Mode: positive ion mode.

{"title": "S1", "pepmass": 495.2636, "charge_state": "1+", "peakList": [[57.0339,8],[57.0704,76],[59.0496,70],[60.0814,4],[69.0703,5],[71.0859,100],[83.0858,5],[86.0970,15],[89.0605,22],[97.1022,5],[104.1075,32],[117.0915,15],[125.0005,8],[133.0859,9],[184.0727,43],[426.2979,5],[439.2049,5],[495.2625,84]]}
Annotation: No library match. No formula scored well. Fragments with one fitting formula: 117.0915 C6H13O2+, 104.1075 C5H14NO+, 89.0605 C4H9O2+, 86.0970 C5H12N+, 83.0858 C6H11+, 71.0859 C5H11+, 69.0703 C5H9+, 59.0496 C3H7O+, 57.0704 C4H9+, 57.0339 C3H5O+.

{"title": "S2", "pepmass": 625.4883, "charge_state": "1+", "peakList": [[55.0547,4],[57.0344,8,"C3H5O+"],[57.0704,75,"C4H9+"],[59.0500,78,"C3H7O+"],[69.0703,5,"C5H9+"],[71.0859,100,"C5H11+"],[72.0899,2],[81.0704,2],[83.0859,3],[89.0605,6,"C4H9O2+"],[95.0858,1],[97.1019,4,"C7H13+"],[101.0968,2],[104.1075,3],[111.1171,1],[113.1332,3],[115.0763,1],[117.0912,11,"C6H13O2+"]]}
Annotation: Best ion formula, uncertain: C33H69O10+.

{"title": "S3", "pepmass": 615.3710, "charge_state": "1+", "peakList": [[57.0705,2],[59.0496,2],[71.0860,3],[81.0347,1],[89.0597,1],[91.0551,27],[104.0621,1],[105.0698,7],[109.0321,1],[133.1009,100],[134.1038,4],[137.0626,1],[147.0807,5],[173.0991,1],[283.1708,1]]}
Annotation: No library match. No formula scored well. Fragments with one fitting formula: 105.0698 C8H9+, 91.0551 C7H7+.

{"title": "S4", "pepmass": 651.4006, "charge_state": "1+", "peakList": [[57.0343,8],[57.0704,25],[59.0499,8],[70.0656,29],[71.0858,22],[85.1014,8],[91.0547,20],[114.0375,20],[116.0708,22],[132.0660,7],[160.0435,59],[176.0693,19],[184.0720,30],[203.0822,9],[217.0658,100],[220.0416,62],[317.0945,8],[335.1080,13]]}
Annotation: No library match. No formula scored well. Fragments with one fitting formula: 132.0660 C5H10NO3+, 116.0708 C5H10NO2+, 91.0547 C7H7+, 85.1014 C6H13+, 71.0858 C5H11+, 70.0656 C4H8N+, 59.0499 C3H7O+, 57.0704 C4H9+, 57.0343 C3H5O+.

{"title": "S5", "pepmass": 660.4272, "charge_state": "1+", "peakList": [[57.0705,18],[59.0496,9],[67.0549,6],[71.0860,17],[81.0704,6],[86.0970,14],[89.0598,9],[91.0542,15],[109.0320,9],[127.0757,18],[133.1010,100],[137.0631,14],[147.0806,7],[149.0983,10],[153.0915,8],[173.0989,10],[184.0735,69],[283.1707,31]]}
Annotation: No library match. No formula scored well. Fragments with one fitting formula: 127.0757 C7H11O2+, 91.0542 C7H7+, 89.0598 C4H9O2+, 86.0970 C5H12N+, 81.0704 C6H9+, 71.0860 C5H11+, 67.0549 C5H7+, 59.0496 C3H7O+, 57.0705 C4H9+.

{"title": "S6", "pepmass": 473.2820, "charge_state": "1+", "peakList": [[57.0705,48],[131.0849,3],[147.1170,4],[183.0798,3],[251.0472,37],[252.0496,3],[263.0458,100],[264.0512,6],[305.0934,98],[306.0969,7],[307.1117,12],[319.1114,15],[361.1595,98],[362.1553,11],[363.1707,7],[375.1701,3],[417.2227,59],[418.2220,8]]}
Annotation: C28H42O4P+; most likely C28H41O4P as [M+H]+. No structure assigned.

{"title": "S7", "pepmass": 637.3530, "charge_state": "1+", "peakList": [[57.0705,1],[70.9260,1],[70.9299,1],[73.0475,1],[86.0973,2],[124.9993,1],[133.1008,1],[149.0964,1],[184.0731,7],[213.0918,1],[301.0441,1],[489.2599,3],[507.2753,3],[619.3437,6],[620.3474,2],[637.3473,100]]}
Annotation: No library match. No formula scored well. Fragments with one fitting formula: 149.0964 C10H13O+, 86.0973 C5H12N+, 57.0705 C4H9+.

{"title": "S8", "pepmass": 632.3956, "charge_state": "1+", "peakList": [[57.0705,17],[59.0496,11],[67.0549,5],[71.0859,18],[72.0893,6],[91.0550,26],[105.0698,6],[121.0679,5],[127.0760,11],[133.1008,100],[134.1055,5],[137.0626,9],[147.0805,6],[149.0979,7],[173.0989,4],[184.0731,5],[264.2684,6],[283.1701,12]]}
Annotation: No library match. No formula scored well. Fragments with one fitting formula: 127.0760 C7H11O2+, 105.0698 C8H9+, 91.0550 C7H7+, 71.0859 C5H11+, 67.0549 C5H7+, 59.0496 C3H7O+, 57.0705 C4H9+.

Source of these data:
Organism listed for the study: Rattus norvegicus
Mass spectrometer: Thermo Q Exactive HF-X Orbitrap
Method: positive ion mode, reversed phase HSS T3
This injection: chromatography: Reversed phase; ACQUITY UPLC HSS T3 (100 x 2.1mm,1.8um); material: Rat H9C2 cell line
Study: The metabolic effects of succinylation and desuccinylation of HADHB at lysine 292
